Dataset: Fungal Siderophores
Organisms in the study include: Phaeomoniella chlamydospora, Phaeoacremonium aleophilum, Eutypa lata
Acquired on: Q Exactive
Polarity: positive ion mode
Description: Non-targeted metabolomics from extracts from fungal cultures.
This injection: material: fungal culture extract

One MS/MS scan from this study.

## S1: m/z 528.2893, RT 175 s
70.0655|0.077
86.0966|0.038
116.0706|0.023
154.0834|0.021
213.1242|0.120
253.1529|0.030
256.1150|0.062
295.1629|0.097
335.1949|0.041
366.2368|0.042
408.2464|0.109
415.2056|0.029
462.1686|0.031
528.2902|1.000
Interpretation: Ion formula probably C23H43N3NaO9+. This ion alone may not settle the call. (p = 0.64).
Peaks: 70.0655 C4H8N+; 86.0966 C5H12N+; 116.0706 C5H10NO2+; 213.1242 C10H17N2O3+; 253.1529 C11H22N2NaO3+; 256.1150 C7H18N3O7+; 295.1629 C13H24N2NaO4+; 335.1949 C16H28N2NaO4+; 366.2368 C17H33N3NaO4+; 408.2464 C19H35N3NaO5+; 415.2056 C17H32N2NaO8+; 528.2902 precursor
